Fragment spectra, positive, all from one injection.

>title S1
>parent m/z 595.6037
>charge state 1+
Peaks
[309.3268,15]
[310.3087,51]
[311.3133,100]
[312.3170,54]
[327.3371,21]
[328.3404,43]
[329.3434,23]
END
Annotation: Tentative composition C38H77N2O2+. The selected precursor is its M+2 isotope peak. Eluted at 62.8 min.

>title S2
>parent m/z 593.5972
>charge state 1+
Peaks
[309.3513,100] "C22H45+"
[310.2695,19]
[327.3158,32]
[575.6226,10]
END
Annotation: Likely CCCCCCCCCCCCCCCCCC(=O)NCCNC(=O)CCCCCCCCCCCCCCCCC or a close isomer (C38H76N2O2, [M+H]+). Likely class: Fatty Acyls. This scan alone may not settle the call. Eluted at 62.8 min.
Possible structures for C38H76N2O2 [M+H]+ (probability): CCCCCCCCCCCCCCCCCC(=O)NCCNC(=O)CCCCCCCCCCCCCCCCC 0.71; other 0.29

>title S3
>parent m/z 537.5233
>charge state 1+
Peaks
[95.0853,100] "C7H11+"
[97.1009,45] "C7H13+"
[109.1011,79] "C8H13+"
[111.1169,22] "C8H15+"
[118.8503,4]
[123.1169,42] "C9H15+"
[137.1329,18] "C10H17+"
[139.0114,4]
[151.1495,6]
[179.1811,5]
[223.0847,4]
[239.2361,14] "C16H31O+"
[257.2465,14] "C16H33O2+"
[261.7670,4]
[263.8920,5]
[267.2693,8] "C18H35O+"
[281.2948,8]
[282.0529,5]
[282.2796,70]
[284.2954,18]
[297.2787,19] "C19H37O2+"
[331.8382,4]
[439.0338,4]
[518.5631,11]
END
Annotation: Tentative composition C35H69O3+. Another ion of the same compound would help confirm this. Eluted at 63.4 min.

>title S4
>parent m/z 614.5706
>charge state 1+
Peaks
[111.0038,4]
[127.1194,4]
[264.2686,100] "C18H34N+"
[280.7730,4]
[292.3000,8] "C20H38N+"
[313.2768,5]
[340.2203,5]
[341.3044,5] "C21H41O3+"
[418.9258,4]
[427.4229,3]
[551.5948,6]
[558.4044,7]
END
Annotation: Ion formula C37H76NO5+; adduct and structure open. Likely class: Glycerolipids. This scan alone may not settle the call. Eluted at 63.4 min.

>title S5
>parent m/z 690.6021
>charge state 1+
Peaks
[315.2716,4]
[341.3333,19]
[389.3335,15]
[655.6559,17]
[673.6024,100] "C43H79NO4+•"
END
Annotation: Tentatively the lipid Cer 43:4;O4 (C43H79NO5, [M+H]+). Eluted at 63.3 min.

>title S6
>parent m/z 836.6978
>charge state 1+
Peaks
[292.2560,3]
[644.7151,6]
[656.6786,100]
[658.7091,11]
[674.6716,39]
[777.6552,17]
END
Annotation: Ion formula C50H94NO8+; adduct and structure open. This scan alone may not settle the call. Eluted at 62.7 min.

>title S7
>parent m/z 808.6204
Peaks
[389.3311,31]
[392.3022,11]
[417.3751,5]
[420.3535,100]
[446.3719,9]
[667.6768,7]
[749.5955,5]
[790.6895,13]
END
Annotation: Tentative composition C47H87NO7P+. This scan alone may not settle the call. Eluted at 62.9 min.

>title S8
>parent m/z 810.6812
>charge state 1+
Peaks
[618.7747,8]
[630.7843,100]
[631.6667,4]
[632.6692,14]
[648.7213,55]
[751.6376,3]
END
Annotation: Ion formula C48H92NO8+; adduct and structure open. This scan alone may not settle the call. Much of the strong signal is not assigned to this ion. Eluted at 62.7 min.

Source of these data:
Species: Homo sapiens
Instrument: LTQ Orbitrap Velos
Sample metadata: treatment: MERS-CoV delta16 mutant infection; material: Calu-3 2B4 cells; method: lipidomics, positive mode; time: 18 hours
Study: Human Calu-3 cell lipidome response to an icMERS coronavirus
